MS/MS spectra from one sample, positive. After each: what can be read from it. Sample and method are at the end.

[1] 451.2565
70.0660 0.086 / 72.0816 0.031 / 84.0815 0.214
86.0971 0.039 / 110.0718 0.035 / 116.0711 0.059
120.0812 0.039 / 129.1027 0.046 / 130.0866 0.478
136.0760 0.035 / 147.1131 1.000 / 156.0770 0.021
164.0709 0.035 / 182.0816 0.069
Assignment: Tentative composition C22H35N4O6+. Retention 529 s.
Fragment ions: 70.0660 C4H8N+ | 84.0815 C5H10N+ | 116.0711 C5H10NO2+ | 129.1027 C6H13N2O+ | 130.0866 C6H12NO2+ | 147.1131 C6H15N2O2+ | 182.0816 C9H12NO3+

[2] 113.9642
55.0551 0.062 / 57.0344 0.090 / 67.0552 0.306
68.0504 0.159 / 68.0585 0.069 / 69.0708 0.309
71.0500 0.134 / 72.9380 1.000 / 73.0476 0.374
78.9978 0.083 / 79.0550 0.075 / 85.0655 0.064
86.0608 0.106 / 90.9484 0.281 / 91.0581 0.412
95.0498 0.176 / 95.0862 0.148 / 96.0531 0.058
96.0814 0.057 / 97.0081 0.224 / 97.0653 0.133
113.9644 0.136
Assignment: Unknown. Retention 526 s.

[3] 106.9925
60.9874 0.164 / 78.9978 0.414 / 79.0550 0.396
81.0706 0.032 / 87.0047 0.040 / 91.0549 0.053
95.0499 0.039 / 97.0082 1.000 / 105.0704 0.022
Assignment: Likely aluminium adduct ion: AlCH4O4+. Retention 526 s.

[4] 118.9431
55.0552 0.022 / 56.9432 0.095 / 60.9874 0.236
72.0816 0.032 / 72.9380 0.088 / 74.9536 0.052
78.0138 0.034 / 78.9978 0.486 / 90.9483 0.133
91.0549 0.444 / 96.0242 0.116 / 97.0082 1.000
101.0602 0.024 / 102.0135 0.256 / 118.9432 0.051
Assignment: Likely iron adduct ion: FeCH3O3+. This scan alone may not settle the call. Retention 527 s.

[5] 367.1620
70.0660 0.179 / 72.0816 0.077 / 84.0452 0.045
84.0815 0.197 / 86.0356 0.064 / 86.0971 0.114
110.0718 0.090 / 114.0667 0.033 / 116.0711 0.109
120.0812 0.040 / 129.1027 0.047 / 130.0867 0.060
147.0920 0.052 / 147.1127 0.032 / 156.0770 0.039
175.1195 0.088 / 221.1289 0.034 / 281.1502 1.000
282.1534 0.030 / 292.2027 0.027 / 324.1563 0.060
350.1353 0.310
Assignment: Tentative composition C16H23N4O6+. Retention 530 s.
Fragment ions: 70.0660 C4H8N+ | 72.0816 C4H10N+ | 84.0452 C4H6NO+ | 84.0815 C5H10N+ | 86.0971 C5H12N+ | 110.0718 C5H8N3+ | 116.0711 C5H10NO2+ | 120.0812 C8H10N+ | 129.1027 C6H13N2O+ | 130.0867 C6H12NO2+ | 147.0920 C9H11N2+ | 175.1195 C6H15N4O2+ | 281.1502 C14H21N2O4+ (C2H2N2O2 lost) | 324.1563 C15H22N3O5+ (HNCO lost) | 350.1353 C16H20N3O6+ (NH3 lost)

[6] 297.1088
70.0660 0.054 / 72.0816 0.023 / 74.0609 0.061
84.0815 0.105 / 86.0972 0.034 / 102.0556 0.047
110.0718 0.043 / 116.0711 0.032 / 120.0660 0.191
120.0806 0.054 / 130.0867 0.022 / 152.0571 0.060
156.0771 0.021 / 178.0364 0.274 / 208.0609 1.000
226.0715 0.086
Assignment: Ion C13H17N2O6+, likely [M+H]+ of C13H16N2O6; structure open. Retention 525 s.
Fragment ions: 70.0660 C4H8N+ | 74.0609 C3H8NO+ | 84.0815 C5H10N+ | 102.0556 C4H8NO2+ | 120.0660 C4H10NO3+ | 120.0806 C8H10N+ | 208.0609 C10H10NO4+ (C3H7NO2 lost) | 226.0715 C10H12NO5+ (C3H5NO lost)

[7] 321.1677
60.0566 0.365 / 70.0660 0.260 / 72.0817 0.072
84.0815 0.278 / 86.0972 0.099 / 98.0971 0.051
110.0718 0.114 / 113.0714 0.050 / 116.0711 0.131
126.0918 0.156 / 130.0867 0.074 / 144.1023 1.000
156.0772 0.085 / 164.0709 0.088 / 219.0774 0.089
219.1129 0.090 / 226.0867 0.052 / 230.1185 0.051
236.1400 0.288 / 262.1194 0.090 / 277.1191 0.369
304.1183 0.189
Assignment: Fragments with one fitting formula: 156.0772 C6H10N3O2+, 130.0867 C6H12NO2+, 126.0918 C7H12NO+, 116.0711 C5H10NO2+, 110.0718 C5H8N3+, 98.0971 C6H12N+, 86.0972 C5H12N+, 84.0815 C5H10N+, 72.0817 C4H10N+, 70.0660 C4H8N+. Often a marker: 84.0815 (lysine or pipecolate immonium), 70.0660 (proline immonium); isomers are possible. Ranked ion formulas (unconfirmed): C14H21N6O3+ 0.23. Retention 522 s.

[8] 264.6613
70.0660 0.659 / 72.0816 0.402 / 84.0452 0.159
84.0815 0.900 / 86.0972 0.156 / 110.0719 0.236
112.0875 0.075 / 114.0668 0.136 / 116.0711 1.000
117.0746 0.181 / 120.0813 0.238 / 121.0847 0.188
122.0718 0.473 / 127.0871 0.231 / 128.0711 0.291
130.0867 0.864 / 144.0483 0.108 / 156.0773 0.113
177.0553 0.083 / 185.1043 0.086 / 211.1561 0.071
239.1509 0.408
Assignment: Unassigned. Retention 525 s.

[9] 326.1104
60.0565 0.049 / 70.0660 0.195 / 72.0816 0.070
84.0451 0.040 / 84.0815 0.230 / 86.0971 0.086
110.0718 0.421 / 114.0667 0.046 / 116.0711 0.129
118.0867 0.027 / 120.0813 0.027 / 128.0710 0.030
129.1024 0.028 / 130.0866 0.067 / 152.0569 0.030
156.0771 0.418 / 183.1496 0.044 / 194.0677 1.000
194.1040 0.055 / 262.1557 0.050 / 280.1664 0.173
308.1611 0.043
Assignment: Mass differences fit C5H8O4 to 194.0677. Fragments with one fitting formula: 156.0771 C6H10N3O2+, 130.0866 C6H12NO2+, 116.0711 C5H10NO2+, 110.0718 C5H8N3+, 86.0971 C5H12N+, 84.0815 C5H10N+, 72.0816 C4H10N+, 70.0660 C4H8N+. Often a marker: 110.0718 (histidine immonium), 84.0815 (lysine or pipecolate immonium), 70.0660 (proline immonium); isomers are possible. Ranked ion formulas (unconfirmed): C12H16N5O6+ 0.34. Retention 523 s.

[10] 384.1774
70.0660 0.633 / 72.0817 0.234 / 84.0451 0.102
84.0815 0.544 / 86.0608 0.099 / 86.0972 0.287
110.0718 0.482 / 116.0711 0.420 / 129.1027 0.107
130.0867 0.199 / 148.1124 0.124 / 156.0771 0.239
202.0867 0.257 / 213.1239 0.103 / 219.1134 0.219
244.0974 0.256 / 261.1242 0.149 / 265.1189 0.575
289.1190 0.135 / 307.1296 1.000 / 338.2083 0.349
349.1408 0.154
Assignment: Tentative composition C17H26N3O7+. Retention 525 s.
Fragment ions: 70.0660 C4H8N+ | 72.0817 C4H10N+ | 84.0451 C4H6NO+ | 84.0815 C5H10N+ | 86.0608 C4H8NO+ | 86.0972 C5H12N+ | 110.0718 C5H8N3+ | 116.0711 C5H10NO2+ | 129.1027 C6H13N2O+ | 130.0867 C6H12NO2+ | 148.1124 C10H14N+ | 156.0771 C6H10N3O2+ | 202.0867 C12H12NO2+ | 213.1239 C10H17N2O3+ | 219.1134 C12H15N2O2+ | 244.0974 C14H14NO3+ | 261.1242 C14H17N2O3+ | 265.1189 C13H17N2O4+ | 289.1190 C15H17N2O4+ (C2H9NO3 lost) | 307.1296 C15H19N2O5+ (C2H7NO2 lost) | 349.1408 C17H21N2O6+ (H2O + NH3 lost)

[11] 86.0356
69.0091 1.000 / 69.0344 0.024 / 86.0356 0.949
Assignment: Tentative composition C2H4N3O+. Retention 528 s.
Fragment ions: 69.0091 C2HN2O+ (NH3 lost) | 86.0356 C2H4N3O+ (precursor)

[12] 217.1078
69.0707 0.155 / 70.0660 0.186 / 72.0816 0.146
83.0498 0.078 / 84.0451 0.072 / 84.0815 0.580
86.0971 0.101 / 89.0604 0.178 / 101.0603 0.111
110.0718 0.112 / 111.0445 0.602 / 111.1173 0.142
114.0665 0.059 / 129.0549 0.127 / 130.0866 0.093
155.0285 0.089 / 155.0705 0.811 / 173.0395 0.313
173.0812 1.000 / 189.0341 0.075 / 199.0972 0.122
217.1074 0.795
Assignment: Mass differences fit H2O to 199.0972. Fragments with one fitting formula: 114.0665 C4H8N3O+, 111.1173 C8H15+, 111.0445 C6H7O2+, 110.0718 C5H8N3+, 101.0603 C5H9O2+, 89.0604 C4H9O2+, 86.0971 C5H12N+, 84.0815 C5H10N+, 84.0451 C4H6NO+, 83.0498 C5H7O+, 72.0816 C4H10N+, 70.0660 C4H8N+, 69.0707 C5H9+. Often a marker: 89.0604 (polyethylene glycol unit), 84.0815 (lysine or pipecolate immonium), 70.0660 (proline immonium); isomers are possible. Retention 530 s.

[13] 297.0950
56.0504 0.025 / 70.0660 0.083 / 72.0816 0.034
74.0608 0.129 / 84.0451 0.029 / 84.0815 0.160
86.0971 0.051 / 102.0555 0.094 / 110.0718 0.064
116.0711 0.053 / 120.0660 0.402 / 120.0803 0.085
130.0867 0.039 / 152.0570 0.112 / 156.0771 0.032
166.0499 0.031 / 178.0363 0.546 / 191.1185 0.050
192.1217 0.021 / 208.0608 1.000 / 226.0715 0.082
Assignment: Fragments with one fitting formula: 120.0660 C4H10NO3+, 116.0711 C5H10NO2+, 110.0718 C5H8N3+, 102.0555 C4H8NO2+, 86.0971 C5H12N+, 84.0815 C5H10N+, 74.0608 C3H8NO+, 70.0660 C4H8N+. Often a marker: 84.0815 (lysine or pipecolate immonium); isomers are possible. Ranked ion formulas (unconfirmed): C10H13N6O5+ 0.18. Retention 524 s.

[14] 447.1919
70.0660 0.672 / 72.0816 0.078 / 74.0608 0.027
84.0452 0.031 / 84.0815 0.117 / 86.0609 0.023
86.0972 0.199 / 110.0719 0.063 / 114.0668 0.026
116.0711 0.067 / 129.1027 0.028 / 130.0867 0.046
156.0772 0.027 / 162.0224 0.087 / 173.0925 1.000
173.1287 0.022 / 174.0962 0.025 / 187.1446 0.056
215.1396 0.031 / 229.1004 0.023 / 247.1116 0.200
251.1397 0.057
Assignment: Tentative composition C18H31N4O7S+. Retention 531 s.
Fragment ions: 70.0660 C4H8N+ | 72.0816 C4H10N+ | 84.0815 C5H10N+ | 86.0972 C5H12N+ | 110.0719 C5H8N3+ | 116.0711 C5H10NO2+ | 130.0867 C6H12NO2+ | 162.0224 C5H8NO3S+ | 173.0925 C7H13N2O3+ | 187.1446 C9H19N2O2+ | 247.1116 C10H19N2O3S+ | 251.1397 C13H19N2O3+

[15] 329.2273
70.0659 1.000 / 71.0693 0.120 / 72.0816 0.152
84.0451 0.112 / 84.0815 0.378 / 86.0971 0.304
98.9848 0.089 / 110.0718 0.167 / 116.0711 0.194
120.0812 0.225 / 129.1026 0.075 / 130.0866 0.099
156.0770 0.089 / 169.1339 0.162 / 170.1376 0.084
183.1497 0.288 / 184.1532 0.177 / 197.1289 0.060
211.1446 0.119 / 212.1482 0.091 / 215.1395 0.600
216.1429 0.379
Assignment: Fragments with one fitting formula: 130.0866 C6H12NO2+, 129.1026 C6H13N2O+, 120.0812 C8H10N+, 116.0711 C5H10NO2+, 110.0718 C5H8N3+, 86.0971 C5H12N+, 84.0815 C5H10N+, 84.0451 C4H6NO+, 72.0816 C4H10N+, 70.0659 C4H8N+. Often a marker: 120.0812 (phenylalanine immonium), 110.0718 (histidine immonium), 86.0971 (leucine or isoleucine immonium); isomers are possible. Retention 524 s.

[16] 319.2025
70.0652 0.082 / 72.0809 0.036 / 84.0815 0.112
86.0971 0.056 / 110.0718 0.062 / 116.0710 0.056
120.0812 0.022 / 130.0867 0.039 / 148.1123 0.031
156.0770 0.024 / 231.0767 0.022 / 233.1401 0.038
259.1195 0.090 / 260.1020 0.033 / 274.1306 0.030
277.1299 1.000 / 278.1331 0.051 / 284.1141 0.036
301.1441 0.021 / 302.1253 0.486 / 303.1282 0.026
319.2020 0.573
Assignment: Tentative composition C18H27N2O3+. This scan alone may not settle the call. Some main peaks are unassigned, so the spectrum may be mixed. Retention 526 s.

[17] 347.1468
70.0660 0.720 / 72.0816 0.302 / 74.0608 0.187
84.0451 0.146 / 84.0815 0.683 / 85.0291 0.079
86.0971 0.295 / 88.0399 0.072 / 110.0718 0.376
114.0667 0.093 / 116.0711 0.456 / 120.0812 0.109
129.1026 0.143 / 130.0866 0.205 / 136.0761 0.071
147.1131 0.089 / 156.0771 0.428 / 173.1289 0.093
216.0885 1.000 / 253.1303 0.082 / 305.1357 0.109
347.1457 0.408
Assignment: Fragments with one fitting formula: 156.0771 C6H10N3O2+, 147.1131 C6H15N2O2+, 136.0761 C8H10NO+, 130.0866 C6H12NO2+, 129.1026 C6H13N2O+, 120.0812 C8H10N+, 116.0711 C5H10NO2+, 114.0667 C4H8N3O+, 110.0718 C5H8N3+, 88.0399 C3H6NO2+, 86.0971 C5H12N+, 85.0291 C4H5O2+, 84.0815 C5H10N+, 84.0451 C4H6NO+, 74.0608 C3H8NO+, 72.0816 C4H10N+, 70.0660 C4H8N+. Often a marker: 110.0718 (histidine immonium), 86.0971 (leucine or isoleucine immonium), 84.0815 (lysine or pipecolate immonium); isomers are possible. Ranked ion formulas (unconfirmed): C15H19N6O4+ 0.24. Retention 525 s.

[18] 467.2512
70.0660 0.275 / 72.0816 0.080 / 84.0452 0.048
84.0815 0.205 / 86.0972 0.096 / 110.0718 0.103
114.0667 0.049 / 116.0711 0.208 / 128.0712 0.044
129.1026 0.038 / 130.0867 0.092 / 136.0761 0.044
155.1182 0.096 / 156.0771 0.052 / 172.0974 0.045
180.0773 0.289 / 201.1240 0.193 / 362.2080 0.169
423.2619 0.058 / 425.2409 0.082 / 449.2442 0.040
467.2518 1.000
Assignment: Mass differences fit C2H2O to 425.2409, CO2 to 423.2619. Fragments with one fitting formula: 156.0771 C6H10N3O2+, 136.0761 C8H10NO+, 130.0867 C6H12NO2+, 128.0712 C6H10NO2+, 116.0711 C5H10NO2+, 114.0667 C4H8N3O+, 110.0718 C5H8N3+, 86.0972 C5H12N+, 84.0815 C5H10N+, 84.0452 C4H6NO+, 72.0816 C4H10N+, 70.0660 C4H8N+. Often a marker: 136.0761 (tyrosine immonium), 110.0718 (histidine immonium), 86.0972 (leucine or isoleucine immonium); isomers are possible. Ranked ion formulas (unconfirmed): C22H35N4O7+ 0.28. Retention 527 s.

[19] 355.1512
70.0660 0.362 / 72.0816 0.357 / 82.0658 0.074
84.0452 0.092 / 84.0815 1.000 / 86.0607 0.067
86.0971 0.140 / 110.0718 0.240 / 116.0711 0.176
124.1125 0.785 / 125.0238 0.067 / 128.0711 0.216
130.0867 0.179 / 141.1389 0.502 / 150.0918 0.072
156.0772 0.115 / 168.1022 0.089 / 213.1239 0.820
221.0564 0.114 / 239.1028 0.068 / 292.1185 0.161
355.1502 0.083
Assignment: Fragments with one fitting formula: 156.0772 C6H10N3O2+, 150.0918 C9H12NO+, 141.1389 C8H17N2+, 130.0867 C6H12NO2+, 128.0711 C6H10NO2+, 125.0238 C6H5O3+, 124.1125 C8H14N+, 116.0711 C5H10NO2+, 110.0718 C5H8N3+, 86.0971 C5H12N+, 86.0607 C4H8NO+, 84.0815 C5H10N+, 84.0452 C4H6NO+, 82.0658 C5H8N+, 72.0816 C4H10N+, 70.0660 C4H8N+. Often a marker: 110.0718 (histidine immonium), 84.0815 (lysine or pipecolate immonium), 70.0660 (proline immonium); isomers are possible. Ranked ion formulas (unconfirmed): C16H23N2O7+ 0.24. Retention 529 s.

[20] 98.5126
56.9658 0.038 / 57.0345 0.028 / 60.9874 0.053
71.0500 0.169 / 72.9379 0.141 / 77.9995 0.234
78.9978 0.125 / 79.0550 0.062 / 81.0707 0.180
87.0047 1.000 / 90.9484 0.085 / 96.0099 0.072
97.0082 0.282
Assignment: No annotation. Retention 522 s.

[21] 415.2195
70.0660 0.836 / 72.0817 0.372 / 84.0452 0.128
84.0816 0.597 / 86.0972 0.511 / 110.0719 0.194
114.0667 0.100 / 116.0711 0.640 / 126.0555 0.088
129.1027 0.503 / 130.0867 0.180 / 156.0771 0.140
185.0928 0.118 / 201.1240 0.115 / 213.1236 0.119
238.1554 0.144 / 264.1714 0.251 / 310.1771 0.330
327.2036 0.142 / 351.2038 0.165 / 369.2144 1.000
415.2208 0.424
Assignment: Ion C18H31N4O7+, likely [M+H]+ of C18H30N4O7; structure open. Retention 522 s.
Fragment ions: 70.0660 C4H8N+ | 72.0817 C4H10N+ | 84.0452 C4H6NO+ | 84.0816 C5H10N+ | 86.0972 C5H12N+ | 110.0719 C5H8N3+ | 114.0667 C4H8N3O+ | 116.0711 C5H10NO2+ | 126.0555 C6H8NO2+ | 129.1027 C6H13N2O+ | 130.0867 C6H12NO2+ | 156.0771 C6H10N3O2+ | 185.0928 C8H13N2O3+ | 201.1240 C9H17N2O3+ | 213.1236 C10H17N2O3+ | 238.1554 C12H20N3O2+ | 264.1714 C14H22N3O2+ | 310.1771 C15H24N3O4+ | 327.2036 C15H27N4O4+ (C3H4O3 lost) | 351.2038 C17H27N4O4+ (CH2O2 + H2O lost) | 369.2144 C17H29N4O5+ (CH2O2 lost) | 415.2208 C18H31N4O7+ (precursor)

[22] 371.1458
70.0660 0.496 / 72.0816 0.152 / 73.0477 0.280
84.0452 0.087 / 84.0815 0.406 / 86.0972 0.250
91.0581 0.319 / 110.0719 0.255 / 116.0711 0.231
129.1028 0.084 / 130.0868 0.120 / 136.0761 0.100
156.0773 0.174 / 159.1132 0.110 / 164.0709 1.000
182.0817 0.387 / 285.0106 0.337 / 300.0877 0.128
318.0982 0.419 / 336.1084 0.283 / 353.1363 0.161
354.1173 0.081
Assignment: Tentative composition C16H23N2O8+. This ion alone may not settle the call. Retention 529 s.
Fragment ions: 70.0660 C4H8N+ | 72.0816 C4H10N+ | 84.0452 C4H6NO+ | 84.0815 C5H10N+ | 86.0972 C5H12N+ | 116.0711 C5H10NO2+ | 129.1028 C6H13N2O+ | 130.0868 C6H12NO2+ | 136.0761 C8H10NO+ | 159.1132 C7H15N2O2+ | 164.0709 C9H10NO2+ | 182.0817 C9H12NO3+ | 300.0877 C16H14NO5+ (H9NO3 lost) | 318.0982 C16H16NO6+ (2 H2O + NH3 lost) | 336.1084 C16H18NO7+ (H2O + NH3 lost) | 353.1363 C16H21N2O7+ (H2O lost)

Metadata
Organism: Mus musculus
MS platform: Q-Exactive
Study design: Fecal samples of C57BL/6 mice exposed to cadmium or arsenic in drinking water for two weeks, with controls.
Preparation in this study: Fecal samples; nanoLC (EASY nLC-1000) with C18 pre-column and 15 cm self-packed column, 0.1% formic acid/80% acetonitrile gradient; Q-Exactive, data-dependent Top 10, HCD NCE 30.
Method: nanoLC Q-Exactive positive DDA
Strain: C57BL/6
Medium: drinking water
Material: feces
Time: 2 weeks exposure
Study: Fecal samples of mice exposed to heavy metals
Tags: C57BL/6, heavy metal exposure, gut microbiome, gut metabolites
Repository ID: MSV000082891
